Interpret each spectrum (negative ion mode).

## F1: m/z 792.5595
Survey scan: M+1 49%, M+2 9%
61.9868;0.542, 92.0757;0.608, 220.0055;0.497, 255.2320;0.524 (C16H31O2-), 283.2658;0.676 (C18H35O2-), 329.2485;1.000 (C22H33O2-), 329.7545;0.429, 410.4527;0.528, 571.9394;0.465
Annotation?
Tentative composition C45H79NO8P-. Estimated probability 0.55. RT = 815 s CE 24.

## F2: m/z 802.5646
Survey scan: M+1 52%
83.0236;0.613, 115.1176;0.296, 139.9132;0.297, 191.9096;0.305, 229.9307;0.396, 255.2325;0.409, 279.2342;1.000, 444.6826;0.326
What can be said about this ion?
Likely the lipid PC 34:2 (C42H80NO8P, [M+HCOO]-). RT = 811 s CE 24.

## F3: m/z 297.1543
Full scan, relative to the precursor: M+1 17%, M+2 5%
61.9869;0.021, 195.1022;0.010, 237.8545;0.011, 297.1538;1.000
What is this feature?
The ion is C16H25O3S-. This scan alone may not settle the call. RT = 813 s CE 24.

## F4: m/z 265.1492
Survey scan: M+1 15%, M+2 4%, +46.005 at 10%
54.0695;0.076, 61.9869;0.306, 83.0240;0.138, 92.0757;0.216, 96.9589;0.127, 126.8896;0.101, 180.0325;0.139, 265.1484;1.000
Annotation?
Tentative composition C12H25O4S-. RT = 817 s CE 24.

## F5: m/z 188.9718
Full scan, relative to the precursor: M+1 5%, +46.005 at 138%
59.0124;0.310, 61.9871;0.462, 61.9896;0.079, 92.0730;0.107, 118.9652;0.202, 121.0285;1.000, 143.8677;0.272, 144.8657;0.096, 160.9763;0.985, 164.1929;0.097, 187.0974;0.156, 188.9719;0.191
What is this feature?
Losses from the precursor: CO to 160.9763. No confident formula. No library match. RT = 813 s CE 24.

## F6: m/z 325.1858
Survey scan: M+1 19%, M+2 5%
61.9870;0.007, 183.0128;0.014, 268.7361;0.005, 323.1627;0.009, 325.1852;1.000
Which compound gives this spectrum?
The ion is C18H29O3S-. This scan alone may not settle the call. RT = 818 s CE 24.

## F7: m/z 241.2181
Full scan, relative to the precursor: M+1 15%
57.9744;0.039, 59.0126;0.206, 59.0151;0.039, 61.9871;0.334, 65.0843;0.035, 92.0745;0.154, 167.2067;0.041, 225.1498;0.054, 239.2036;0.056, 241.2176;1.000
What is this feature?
Tentative composition C15H29O2-. May be an in-source fragment. RT = 810 s CE 24.

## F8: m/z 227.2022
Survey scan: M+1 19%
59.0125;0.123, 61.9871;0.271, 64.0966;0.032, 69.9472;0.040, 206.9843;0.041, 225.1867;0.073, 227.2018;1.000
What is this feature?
Tentative composition C14H27O2-. May be an in-source fragment. RT = 816 s CE 24.

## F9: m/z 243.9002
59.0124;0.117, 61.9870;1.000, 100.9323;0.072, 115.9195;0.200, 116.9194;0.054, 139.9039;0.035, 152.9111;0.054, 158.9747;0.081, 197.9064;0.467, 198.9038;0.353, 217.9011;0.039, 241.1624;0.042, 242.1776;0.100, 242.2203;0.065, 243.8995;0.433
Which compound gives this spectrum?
Likely inorganic or metal-containing ion. Estimated probability 0.80. RT = 813 s CE 24.

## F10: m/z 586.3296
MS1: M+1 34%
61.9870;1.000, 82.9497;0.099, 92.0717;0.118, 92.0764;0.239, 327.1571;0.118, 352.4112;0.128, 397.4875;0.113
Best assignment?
Tentative formulas, best first: C26H54NO9P2- (80% of fragment height). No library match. RT = 811 s CE 24.

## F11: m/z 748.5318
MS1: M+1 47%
61.9869;0.392, 75.0757;0.301, 92.0722;0.523 (C3H10NO2-), 92.0769;0.373, 151.0076;0.296, 301.2189;0.908 (C20H29O2-), 302.2236;0.440, 483.4681;0.384, 654.3119;0.410, 687.5421;1.000
Which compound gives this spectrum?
The ion is C43H75NO7P-. Class: Glycerophospholipids. This scan alone may not settle the call. Estimated probability 0.96. RT = 816 s CE 24.

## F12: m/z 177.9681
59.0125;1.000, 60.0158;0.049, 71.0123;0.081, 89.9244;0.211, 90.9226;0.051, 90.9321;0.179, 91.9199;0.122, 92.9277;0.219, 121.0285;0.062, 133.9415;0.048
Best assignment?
Likely inorganic or metal-containing ion. Estimated probability 0.80. RT = 818 s CE 24.

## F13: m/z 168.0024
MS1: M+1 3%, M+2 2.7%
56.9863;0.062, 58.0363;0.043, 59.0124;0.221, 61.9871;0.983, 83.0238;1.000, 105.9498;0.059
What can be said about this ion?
No confident formula. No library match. RT = 809 s CE 24.

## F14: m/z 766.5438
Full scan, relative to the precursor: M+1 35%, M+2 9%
61.0275;0.234, 61.9868;0.382, 83.0562;0.272, 132.9009;0.272, 283.2647;0.545 (C18H35O2-), 284.8203;0.280, 303.2329;1.000 (C20H31O2-), 304.2386;0.368, 322.0770;0.285, 409.3468;0.293
Annotation?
Tentative composition C43H77NO8P-. Class: Glycerophospholipids. Estimated probability 0.75. RT = 815 s CE 24.

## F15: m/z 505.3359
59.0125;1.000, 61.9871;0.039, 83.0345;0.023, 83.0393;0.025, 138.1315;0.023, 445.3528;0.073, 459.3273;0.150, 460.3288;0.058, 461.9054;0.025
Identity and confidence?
No confident formula. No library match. The spectrum may be mixed. RT = 814 s CE 24.

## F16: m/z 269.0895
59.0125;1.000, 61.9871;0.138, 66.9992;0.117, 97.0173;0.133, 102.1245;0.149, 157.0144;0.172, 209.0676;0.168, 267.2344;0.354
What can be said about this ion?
No confident formula. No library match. The spectrum may be mixed. RT = 819 s CE 24.

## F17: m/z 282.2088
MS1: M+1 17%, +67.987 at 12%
53.0449;0.182, 61.9870;0.184, 70.8900;0.170, 97.0157;0.368, 239.2014;0.285 (C15H27O2-), 243.8043;0.214, 264.1971;0.381 (C16H26NO2-), 282.2071;1.000 (C16H28NO3- precursor)
What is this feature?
Tentative composition C16H28NO3-. Estimated probability 0.68. RT = 818 s CE 24.

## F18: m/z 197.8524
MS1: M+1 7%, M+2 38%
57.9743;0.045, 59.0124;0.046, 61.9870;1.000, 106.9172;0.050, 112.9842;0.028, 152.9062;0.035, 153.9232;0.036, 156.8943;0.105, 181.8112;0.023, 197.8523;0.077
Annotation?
Likely inorganic or metal-containing ion. Estimated probability 0.80. RT = 818 s CE 24.

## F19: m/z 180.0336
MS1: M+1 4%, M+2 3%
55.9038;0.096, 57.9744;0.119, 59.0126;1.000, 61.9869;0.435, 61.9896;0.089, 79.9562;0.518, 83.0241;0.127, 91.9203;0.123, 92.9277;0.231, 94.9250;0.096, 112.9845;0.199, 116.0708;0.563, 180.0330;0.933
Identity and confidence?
Tentative formulas, best first: C5H10NO4S- (52% of fragment height). Under C5H10NO4S-: fragment formulas: 116.0708 C5H10NO2-, 59.0126 C2H3O2-, 57.9744 CNS-. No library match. RT = 817 s CE 24.

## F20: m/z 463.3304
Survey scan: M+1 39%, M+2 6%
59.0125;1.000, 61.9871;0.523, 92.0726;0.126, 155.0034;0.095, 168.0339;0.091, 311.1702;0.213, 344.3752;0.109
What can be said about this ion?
No confident formula. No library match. RT = 812 s CE 24.

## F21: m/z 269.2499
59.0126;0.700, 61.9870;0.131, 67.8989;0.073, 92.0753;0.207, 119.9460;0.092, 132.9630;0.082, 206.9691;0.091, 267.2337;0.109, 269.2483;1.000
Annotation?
The ion is C17H33O2-. The spectrum may be mixed. RT = 816 s CE 24.

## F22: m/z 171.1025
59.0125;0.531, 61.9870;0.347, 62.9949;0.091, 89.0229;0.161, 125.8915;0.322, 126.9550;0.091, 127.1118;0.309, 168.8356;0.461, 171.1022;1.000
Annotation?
Tentative composition C9H15O3-. The call may need more than this one scan. The spectrum may be mixed. RT = 818 s CE 24.

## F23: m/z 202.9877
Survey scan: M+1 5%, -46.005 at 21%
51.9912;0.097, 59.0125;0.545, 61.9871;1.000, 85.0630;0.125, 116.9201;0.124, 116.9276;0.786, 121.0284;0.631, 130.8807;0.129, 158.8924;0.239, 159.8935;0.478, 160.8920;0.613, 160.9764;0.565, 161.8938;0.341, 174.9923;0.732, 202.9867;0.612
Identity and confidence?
Likely inorganic or metal-containing ion. This scan alone may not settle the call. Estimated probability 0.78. RT = 817 s CE 24.

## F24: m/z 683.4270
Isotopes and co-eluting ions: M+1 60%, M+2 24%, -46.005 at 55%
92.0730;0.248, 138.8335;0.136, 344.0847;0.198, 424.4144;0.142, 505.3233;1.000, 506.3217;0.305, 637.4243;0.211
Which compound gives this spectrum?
Losses from the precursor: CH2O2 to 637.4243. Tentative formulas, best first: C39H59N2O8- (90% of fragment height). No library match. RT = 816 s CE 24.

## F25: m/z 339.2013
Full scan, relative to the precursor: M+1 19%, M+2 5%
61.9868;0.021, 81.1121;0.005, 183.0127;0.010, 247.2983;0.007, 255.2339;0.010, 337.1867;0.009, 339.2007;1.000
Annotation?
Tentative composition C19H31O3S-. This scan alone may not settle the call. RT = 810 s CE 24.

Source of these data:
Organism or sample type: Homo sapiens
Mass spectrometer: Thermo Q Exactive Orbitrap
Genotype: IFITM3 overexpression
Strain: K562
Material: cultured cells
This injection: group: K562 Oe-IFITM3; chromatography: Reversed phase; ACQUITY UPLC HSS T3 (150 x 2.1mm,1.8um)
Data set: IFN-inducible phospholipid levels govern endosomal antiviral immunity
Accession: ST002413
